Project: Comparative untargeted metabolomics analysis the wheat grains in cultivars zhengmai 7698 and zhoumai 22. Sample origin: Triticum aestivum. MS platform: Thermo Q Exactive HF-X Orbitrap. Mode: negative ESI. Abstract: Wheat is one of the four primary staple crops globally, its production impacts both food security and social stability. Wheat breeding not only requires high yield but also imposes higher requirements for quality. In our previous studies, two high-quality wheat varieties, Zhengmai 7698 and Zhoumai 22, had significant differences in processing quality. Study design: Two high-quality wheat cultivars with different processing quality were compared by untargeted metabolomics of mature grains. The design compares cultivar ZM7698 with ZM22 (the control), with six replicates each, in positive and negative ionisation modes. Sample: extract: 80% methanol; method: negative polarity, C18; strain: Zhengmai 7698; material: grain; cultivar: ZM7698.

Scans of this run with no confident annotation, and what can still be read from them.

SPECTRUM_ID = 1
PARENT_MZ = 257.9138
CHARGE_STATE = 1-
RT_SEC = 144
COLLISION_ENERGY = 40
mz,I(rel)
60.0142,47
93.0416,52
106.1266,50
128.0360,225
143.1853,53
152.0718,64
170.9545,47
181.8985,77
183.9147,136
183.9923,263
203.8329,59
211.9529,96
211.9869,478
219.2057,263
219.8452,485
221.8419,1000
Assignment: Reads as inorganic or metal-containing ion. A better scan would help confirm this. (p = 0.78) The spectrum may be mixed.

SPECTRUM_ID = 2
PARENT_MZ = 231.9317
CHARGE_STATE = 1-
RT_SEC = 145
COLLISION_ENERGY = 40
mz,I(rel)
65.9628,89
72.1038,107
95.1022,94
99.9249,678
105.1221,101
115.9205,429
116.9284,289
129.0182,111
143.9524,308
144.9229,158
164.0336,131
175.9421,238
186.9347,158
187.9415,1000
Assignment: Reads as inorganic or metal-containing ion. (p = 0.80)

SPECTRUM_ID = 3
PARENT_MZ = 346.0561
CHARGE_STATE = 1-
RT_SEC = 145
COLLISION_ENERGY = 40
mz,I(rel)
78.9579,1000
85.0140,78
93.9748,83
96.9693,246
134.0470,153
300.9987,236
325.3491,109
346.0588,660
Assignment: No confident formula. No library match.

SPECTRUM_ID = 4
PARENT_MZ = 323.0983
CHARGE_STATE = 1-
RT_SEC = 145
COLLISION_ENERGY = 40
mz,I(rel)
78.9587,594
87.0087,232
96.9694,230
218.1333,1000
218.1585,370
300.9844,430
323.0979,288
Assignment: Tentative composition C12H19O10-. A better scan would help confirm this. Some main peaks are unassigned, so the spectrum may be mixed. The spectrum may be mixed.

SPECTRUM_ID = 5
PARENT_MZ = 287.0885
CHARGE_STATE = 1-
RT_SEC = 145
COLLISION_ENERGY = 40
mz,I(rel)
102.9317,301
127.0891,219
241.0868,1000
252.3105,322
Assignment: Tentative composition C11H15N2O7-.

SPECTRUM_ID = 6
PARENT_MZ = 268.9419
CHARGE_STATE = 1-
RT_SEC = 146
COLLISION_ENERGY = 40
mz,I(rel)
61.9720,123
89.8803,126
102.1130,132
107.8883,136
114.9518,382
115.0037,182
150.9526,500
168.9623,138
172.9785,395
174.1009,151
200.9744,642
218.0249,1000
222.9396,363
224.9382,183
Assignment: Reads as inorganic or metal-containing ion. (p = 0.65) The spectrum may be mixed.

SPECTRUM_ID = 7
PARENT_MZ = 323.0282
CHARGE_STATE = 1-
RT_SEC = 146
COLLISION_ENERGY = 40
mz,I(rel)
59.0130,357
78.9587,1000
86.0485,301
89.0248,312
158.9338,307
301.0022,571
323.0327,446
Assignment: Tentatively Uridine monophosphate, O=c1nc(O)ccn1C1OC(COP(=O)(O)O)C(O)C1O or a related isomer (C9H13N2O9P, [M-H]-). A better scan would help confirm this. (p = 0.65) The spectrum may be mixed.
Possible structures for C9H13N2O9P [M-H]- (probability): Uridine monophosphate, O=c1nc(O)ccn1C1OC(COP(=O)(O)O)C(O)C1O 0.43 | pseudouridine 5'-phosphate, O=c1[nH]cc(C2OC(COP(=O)(O)O)C(O)C2O)c(=O)[nH]1 0.09 | none of these 0.48
Peak assignments: 78.9587 O3P- | 59.0130 C2H3O2-

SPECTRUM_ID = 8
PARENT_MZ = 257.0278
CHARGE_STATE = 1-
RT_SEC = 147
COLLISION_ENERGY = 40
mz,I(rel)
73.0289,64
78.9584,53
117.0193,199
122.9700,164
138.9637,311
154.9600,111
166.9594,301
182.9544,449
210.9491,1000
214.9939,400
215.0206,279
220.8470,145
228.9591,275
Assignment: Reads as inorganic or metal-containing ion. (p = 0.80) The spectrum may be mixed.

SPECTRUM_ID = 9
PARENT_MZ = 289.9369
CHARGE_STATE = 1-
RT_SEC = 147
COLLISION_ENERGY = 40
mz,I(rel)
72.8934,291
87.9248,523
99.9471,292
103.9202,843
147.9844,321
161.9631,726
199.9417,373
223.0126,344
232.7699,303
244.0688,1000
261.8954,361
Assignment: Reads as inorganic or metal-containing ion. (p = 0.65) The spectrum may be mixed.

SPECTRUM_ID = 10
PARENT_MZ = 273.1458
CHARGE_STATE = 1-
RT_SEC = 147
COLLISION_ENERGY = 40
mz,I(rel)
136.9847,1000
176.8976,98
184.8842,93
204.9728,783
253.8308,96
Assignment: Tentative composition C12H21N2O5-. Some main peaks are unassigned, so the spectrum may be mixed. The spectrum may be mixed.

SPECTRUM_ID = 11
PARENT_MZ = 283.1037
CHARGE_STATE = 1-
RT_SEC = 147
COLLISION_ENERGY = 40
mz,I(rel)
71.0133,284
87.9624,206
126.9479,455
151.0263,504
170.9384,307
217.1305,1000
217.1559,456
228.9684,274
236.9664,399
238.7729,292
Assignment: Tentative composition C10H19O9-. Another ion of the same compound would help confirm this. Some main peaks are unassigned, so the spectrum may be mixed. The spectrum may be mixed.

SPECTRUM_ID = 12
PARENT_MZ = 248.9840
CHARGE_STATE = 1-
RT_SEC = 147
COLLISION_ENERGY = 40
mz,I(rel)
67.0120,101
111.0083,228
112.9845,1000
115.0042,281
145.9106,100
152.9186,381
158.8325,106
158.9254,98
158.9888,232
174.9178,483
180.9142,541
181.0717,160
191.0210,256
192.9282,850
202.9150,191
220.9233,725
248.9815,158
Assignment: Reads as inorganic or metal-containing ion. (p = 0.80) The spectrum may be mixed.

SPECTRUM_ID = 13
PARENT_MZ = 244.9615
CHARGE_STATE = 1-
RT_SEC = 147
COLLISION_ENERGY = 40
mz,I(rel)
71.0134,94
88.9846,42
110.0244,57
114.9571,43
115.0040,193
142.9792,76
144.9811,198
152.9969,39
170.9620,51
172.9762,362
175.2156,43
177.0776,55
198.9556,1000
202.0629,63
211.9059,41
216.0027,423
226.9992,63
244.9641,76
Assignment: Reads as inorganic or metal-containing ion. (p = 0.80)

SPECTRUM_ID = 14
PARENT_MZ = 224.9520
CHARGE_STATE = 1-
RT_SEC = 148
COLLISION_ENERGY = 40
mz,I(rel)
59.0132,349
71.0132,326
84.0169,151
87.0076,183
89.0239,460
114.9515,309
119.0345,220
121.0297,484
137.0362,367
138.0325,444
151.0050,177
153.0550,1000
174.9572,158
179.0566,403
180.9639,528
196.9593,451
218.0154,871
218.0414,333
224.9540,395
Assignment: No confident formula. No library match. The spectrum may be mixed.

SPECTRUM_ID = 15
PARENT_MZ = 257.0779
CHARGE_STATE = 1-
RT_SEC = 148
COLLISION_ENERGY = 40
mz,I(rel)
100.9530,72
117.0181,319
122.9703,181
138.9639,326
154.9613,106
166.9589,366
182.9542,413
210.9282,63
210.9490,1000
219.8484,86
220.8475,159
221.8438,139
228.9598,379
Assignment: Reads as inorganic or metal-containing ion. (p = 0.80) The spectrum may be mixed.

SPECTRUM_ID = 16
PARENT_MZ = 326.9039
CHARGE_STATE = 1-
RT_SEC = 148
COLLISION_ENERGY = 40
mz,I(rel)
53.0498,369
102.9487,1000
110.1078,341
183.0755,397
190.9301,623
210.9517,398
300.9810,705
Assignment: Reads as inorganic or metal-containing ion. (p = 0.80)

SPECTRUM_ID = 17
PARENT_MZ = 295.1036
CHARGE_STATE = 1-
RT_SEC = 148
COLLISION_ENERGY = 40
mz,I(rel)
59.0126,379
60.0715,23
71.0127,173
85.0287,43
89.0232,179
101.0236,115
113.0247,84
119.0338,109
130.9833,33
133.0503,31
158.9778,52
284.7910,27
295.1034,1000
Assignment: No confident formula. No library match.

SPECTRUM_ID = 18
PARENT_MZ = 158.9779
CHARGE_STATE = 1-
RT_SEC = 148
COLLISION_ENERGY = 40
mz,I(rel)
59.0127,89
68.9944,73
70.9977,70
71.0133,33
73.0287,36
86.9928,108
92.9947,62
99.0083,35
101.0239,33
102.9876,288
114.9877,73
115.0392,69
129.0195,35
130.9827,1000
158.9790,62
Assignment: Likely magnesium adduct ion: MgC3H3O6-. (p = 0.86) The spectrum may be mixed.

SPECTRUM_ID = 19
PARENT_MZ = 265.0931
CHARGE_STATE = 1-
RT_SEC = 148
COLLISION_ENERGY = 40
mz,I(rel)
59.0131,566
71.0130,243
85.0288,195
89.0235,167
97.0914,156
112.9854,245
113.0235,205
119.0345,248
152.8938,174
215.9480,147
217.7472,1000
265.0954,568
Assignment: Neutral losses: C6H10O4 to 119.0345, C6H12O6 to 85.0288. No confident formula. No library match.
